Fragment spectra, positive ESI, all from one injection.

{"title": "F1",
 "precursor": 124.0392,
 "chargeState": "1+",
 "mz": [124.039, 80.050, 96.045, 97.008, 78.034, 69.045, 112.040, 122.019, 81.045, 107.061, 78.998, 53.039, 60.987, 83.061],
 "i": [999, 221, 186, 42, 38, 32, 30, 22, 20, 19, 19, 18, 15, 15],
 "assignment": ["precursor", "C5H6N+", "C5H6NO+", "", "C5H4N+", "", "", "", "", "", "", "C4H5+", "", ""]}
Call: Tentatively nicotinic acid, O=C(O)c1cccnc1 (C6H5NO2, [M+H]+). Class: Pyridines and derivatives. Retention 4.1 min.
Structure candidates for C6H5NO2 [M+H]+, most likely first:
- nicotinic acid, O=C(O)c1cccnc1: 0.63
- Isonicotinic acid, O=C(O)c1ccncc1: 0.07
- 1,4-dihydrofuro[3,4-b]pyrrol-6-one, O=C1OCc2cc[nH]c21: 0.03
- none of these: 0.27

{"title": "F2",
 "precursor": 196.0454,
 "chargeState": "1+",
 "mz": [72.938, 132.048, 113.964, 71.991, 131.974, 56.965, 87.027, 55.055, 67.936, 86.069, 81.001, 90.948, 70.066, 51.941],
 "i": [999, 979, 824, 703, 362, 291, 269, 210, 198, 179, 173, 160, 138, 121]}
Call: C6H14NO2S2+; most likely C6H13NO2S2 as [M+H]+. No structure assigned. Much of the strong signal is not assigned to this ion. Retention 4.7 min.

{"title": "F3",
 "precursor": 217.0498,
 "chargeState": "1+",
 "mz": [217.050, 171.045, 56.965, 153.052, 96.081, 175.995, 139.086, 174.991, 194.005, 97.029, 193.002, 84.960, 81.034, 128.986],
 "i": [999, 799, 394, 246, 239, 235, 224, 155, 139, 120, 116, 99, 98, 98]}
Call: The ion is C7H14NaO4S+. This ion alone may not settle the call. Retention 4.8 min.

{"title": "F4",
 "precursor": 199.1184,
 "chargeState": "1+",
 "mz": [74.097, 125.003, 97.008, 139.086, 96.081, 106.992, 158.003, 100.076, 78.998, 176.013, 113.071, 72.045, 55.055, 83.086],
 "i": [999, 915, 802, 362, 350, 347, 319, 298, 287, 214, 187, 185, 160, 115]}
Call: C8H15N4O2+; most likely C8H14N4O2 as [M+H]+. No structure assigned. Retention 5.0 min.

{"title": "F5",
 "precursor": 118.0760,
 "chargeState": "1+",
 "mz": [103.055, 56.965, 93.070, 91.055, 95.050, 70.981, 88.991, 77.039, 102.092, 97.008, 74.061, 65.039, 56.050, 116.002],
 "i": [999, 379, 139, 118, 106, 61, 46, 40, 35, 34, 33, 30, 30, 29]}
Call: Unassigned. Retention 5.1 min.

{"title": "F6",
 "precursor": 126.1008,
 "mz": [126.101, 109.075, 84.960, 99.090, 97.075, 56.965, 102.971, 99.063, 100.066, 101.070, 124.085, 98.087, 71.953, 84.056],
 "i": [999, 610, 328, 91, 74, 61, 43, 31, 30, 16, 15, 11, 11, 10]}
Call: Losses from the precursor: NH3 to 109.075, HCN to 99.090. Retention 5.4 min.

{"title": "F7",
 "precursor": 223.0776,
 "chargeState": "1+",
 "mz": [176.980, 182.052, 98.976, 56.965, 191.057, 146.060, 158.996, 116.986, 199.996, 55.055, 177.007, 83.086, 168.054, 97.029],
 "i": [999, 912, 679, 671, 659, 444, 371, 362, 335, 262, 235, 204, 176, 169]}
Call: Fragments with one fitting formula: 97.029 C5H5O2+, 83.086 C6H11+, 55.055 C4H7+. Retention 5.9 min.

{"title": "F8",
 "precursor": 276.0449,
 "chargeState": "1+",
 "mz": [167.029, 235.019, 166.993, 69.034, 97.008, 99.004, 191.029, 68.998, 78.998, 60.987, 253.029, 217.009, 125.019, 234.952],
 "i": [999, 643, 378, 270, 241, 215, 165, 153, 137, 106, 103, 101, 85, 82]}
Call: Fragments with one fitting formula: 69.034 C4H5O+. Retention 6.1 min.

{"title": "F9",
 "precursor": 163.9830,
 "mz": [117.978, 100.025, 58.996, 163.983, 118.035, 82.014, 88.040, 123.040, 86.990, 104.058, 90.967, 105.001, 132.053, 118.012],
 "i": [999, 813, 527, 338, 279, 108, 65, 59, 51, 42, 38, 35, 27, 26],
 "assignment": ["C3H4NS2+", "", "C2H3S+", "precursor", "", "", "C3H6NO2+", "", "C3H3OS+", "", "", "", "", ""]}
Call: [M+H]+ of C4H5NO2S2; a weak lead is Raphanusamic acid, O=C(O)C1CSC(S)=N1 or something close to it. Class: Carboxylic acids and derivatives. Retention 6.1 min.
Structure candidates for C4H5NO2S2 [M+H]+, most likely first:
- Raphanusamic acid, O=C(O)C1CSC(S)=N1: 0.27
- 2-sulfanylidene-1,3-thiazolidine-5-carboxylic acid, O=C(O)C1CNC(=S)S1: 0.11
- none of these: 0.62

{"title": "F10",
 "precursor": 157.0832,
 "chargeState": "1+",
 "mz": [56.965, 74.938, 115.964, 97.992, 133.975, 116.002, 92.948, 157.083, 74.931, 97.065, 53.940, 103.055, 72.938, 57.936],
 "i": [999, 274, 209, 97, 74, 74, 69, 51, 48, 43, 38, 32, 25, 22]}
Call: The ion is C6H14NaO3+. This ion alone may not settle the call. Much of the strong signal is not assigned to this ion. Retention 6.2 min.

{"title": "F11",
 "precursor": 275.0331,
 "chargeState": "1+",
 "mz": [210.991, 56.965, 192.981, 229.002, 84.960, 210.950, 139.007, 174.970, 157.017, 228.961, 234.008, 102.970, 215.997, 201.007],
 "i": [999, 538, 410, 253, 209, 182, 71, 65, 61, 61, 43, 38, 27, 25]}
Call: Likely calcium adduct ion: CaC11H11N2O4+. Retention 6.5 min.

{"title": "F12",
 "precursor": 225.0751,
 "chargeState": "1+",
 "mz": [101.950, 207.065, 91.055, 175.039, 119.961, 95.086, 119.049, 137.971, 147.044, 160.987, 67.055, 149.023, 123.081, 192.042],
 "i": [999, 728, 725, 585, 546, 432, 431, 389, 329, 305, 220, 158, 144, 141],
 "assignment": ["", "C11H11O4+", "C7H7+", "C10H7O3+", "", "C7H11+", "C8H7O+", "", "C9H7O2+", "", "C5H7+", "C8H5O3+", "C8H11O+", "C10H8O4+•"]}
Call: The ion is C11H13O5+. Retention 6.9 min.

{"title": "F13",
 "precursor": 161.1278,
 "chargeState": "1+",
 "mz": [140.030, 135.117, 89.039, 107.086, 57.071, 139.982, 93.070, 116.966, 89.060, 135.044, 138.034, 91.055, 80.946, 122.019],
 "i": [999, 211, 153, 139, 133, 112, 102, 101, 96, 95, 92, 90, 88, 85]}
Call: Fragments with one fitting formula: 89.060 C4H9O2+, 57.071 C4H9+. Retention 6.9 min.

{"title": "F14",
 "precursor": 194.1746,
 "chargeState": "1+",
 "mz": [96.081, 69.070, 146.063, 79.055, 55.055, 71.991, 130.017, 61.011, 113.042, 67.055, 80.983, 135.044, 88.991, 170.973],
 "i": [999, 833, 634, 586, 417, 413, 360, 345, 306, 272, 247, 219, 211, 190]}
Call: Not annotated. Retention 7.1 min.

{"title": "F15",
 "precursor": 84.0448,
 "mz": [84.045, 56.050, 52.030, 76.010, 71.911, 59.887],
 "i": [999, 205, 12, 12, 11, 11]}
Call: Losses from the precursor: CO to 56.050. Fragments with one fitting formula: 56.050 C3H6N+. Retention 7.7 min.

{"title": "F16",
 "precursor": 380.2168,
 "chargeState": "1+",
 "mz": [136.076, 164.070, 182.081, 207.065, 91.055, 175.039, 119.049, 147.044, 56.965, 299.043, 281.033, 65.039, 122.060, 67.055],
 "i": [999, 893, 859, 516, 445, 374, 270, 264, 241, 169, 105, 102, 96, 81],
 "assignment": ["C8H10NO+", "C9H10NO2+", "C9H12NO3+", "C11H11O4+", "C7H7+", "C10H7O3+", "C8H7O+", "C9H7O2+", "", "", "", "C5H5+", "C7H8NO+", "C5H7+"]}
Call: Best ion formula, uncertain: C19H30N3O5+. Retention 8.1 min.

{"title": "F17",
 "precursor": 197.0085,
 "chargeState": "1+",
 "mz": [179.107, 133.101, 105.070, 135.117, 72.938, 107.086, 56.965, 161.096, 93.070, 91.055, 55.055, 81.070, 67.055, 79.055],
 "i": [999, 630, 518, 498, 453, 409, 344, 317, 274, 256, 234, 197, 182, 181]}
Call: No confident match or formula. Retention 8.5 min.

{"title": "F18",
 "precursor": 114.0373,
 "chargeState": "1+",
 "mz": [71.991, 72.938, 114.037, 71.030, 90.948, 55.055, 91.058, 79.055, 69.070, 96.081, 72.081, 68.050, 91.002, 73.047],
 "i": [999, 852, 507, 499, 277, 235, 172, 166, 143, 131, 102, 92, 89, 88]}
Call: The ion is C5H8NS+. This scan alone may not settle the call. Retention 8.7 min.

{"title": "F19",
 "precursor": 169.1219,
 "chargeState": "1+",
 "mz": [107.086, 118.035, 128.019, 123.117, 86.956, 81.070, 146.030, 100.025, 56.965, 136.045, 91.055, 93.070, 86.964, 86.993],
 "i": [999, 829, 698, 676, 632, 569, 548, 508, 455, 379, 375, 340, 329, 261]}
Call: C10H17O2+; most likely C10H16O2 as [M+H]+. No structure assigned. Much of the strong signal is not assigned to this ion. Retention 9.2 min.

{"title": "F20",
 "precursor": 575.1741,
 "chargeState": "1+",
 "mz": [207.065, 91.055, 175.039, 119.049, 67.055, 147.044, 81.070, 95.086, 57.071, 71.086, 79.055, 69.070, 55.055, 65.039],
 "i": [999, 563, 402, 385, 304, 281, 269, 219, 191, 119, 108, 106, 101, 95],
 "assignment": ["C11H11O4+", "C7H7+", "C10H7O3+", "C8H7O+", "C5H7+", "C9H7O2+", "C6H9+", "C7H11+", "C4H9+", "C5H11+", "C6H7+", "C5H9+", "C4H7+", "C5H5+"]}
Call: The ion is C28H31O13+. This scan alone may not settle the call. Retention 9.3 min.

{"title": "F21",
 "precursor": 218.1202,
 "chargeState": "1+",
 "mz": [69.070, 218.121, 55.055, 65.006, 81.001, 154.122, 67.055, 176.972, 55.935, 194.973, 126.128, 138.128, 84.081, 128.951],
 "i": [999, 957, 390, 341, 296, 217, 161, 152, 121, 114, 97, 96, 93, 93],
 "assignment": ["C5H9+", "precursor", "C4H7+", "CH5OS+", "CH5O2S+", "C9H16NO+", "C5H7+", "", "", "", "C8H16N+", "C9H16N+", "C5H10N+", ""]}
Call: Best ion formula, uncertain: C10H20NO2S+. The call may need more than this one scan. Retention 9.5 min.
Structure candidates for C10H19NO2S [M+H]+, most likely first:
- 9-methylsulfonylnonanenitrile, CS(=O)(=O)CCCCCCCCC#N: 0.33
- none of these: 0.67

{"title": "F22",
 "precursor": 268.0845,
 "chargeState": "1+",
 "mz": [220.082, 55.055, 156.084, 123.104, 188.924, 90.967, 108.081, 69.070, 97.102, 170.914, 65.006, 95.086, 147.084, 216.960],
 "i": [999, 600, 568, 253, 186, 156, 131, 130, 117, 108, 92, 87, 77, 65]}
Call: Tentative formulas, best first: C9H18NO6S+ (score 0.69, explains 70%). If right, neutral C9H17NO6S, [M+H]+. Assuming C9H18NO6S+: fragments: 220.082 C8H14NO6+, 156.084 C8H14NS+, 147.084 C7H15OS+, 108.081 C7H10N+, 97.102 C7H13+, 95.086 C7H11+, 69.070 C5H9+, 65.006 CH5OS+, 55.055 C4H7+. Losses from the precursor: CH4S to 220.082. Retention 10.2 min.

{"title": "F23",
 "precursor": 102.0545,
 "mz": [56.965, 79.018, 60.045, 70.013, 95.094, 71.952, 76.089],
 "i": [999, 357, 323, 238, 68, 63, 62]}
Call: C4H8NO2+; most likely C4H7NO2 as [M+H]+. No structure assigned. Much of the strong signal is not assigned to this ion. Retention 10.7 min.

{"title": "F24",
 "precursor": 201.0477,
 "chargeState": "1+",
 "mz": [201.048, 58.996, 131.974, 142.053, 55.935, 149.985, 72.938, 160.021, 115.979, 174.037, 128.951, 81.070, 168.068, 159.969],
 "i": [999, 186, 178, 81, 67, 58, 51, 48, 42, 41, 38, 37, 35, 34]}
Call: C11H9N2S+; most likely C11H8N2S as [M+H]+. No structure assigned. Retention 11.1 min.

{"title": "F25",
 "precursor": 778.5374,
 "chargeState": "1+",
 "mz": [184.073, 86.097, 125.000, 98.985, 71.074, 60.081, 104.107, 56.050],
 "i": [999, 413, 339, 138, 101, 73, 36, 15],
 "assignment": ["", "C5H12N+", "", "", "", "C3H10N+", "", ""]}
Call: Best ion formula, uncertain: C42H78NNaO8P+. Class: Glycerophospholipids. This ion alone may not settle the call. Retention 11.6 min.

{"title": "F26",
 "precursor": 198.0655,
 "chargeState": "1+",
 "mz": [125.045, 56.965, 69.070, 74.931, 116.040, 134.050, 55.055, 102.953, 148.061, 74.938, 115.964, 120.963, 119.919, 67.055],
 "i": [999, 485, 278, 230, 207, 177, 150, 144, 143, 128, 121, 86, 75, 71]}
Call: Losses from the precursor: CH2O2 + H2O to 134.050. Fragments with one fitting formula: 67.055 C5H7+, 55.055 C4H7+. Retention 11.8 min.

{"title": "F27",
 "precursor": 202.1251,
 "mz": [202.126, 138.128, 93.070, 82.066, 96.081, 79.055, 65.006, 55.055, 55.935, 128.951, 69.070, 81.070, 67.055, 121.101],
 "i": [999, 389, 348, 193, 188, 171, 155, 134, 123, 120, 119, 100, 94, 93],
 "assignment": ["precursor", "C9H16N+", "C7H9+", "C5H8N+", "C6H10N+", "C6H7+", "CH5OS+", "C4H7+", "", "", "C5H9+", "C6H9+", "C5H7+", "C9H13+"]}
Call: Tentatively 9-methanesulfinylnonanenitrile, C[S+]([O-])CCCCCCCCC#N (C10H19NOS, [M+H]+). Class: Sulfoxides. Retention 11.8 min.
Structure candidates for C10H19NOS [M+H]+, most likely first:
- 9-methanesulfinylnonanenitrile, C[S+]([O-])CCCCCCCCC#N: 0.66
- none of these: 0.34

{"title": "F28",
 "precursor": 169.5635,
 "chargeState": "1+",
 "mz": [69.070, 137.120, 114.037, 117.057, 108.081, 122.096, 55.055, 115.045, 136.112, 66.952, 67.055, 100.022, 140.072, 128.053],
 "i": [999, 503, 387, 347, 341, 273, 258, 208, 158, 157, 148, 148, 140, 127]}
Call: No confident match or formula. Retention 11.8 min.

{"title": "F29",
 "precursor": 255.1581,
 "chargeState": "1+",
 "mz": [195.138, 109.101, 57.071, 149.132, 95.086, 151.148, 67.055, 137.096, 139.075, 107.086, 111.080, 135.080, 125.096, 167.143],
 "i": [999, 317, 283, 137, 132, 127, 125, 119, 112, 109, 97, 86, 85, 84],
 "assignment": ["C12H19O2+", "C8H13+", "C4H9+", "C11H17+", "C7H11+", "C11H19+", "C5H7+", "C9H13O+", "C8H11O2+", "C8H11+", "C7H11O+", "C9H11O+", "C8H13O+", "C11H19O+"]}
Call: C14H23O4+; most likely C14H22O4 as [M+H]+. No structure assigned. Retention 12.0 min.

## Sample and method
Species: Arabidopsis thaliana
MS platform: Q Exactive
Sample: genotype: sulfotransferase 2a mutant; time: 6 h after wounding; material: leaves; treatment: wounding; extract: methanol-water (1:1); method: C18 reverse phase, positive ESI, Q Exactive; setting: far-red enriched light
Title: Athaliana WT mutant 0-6h positive mode
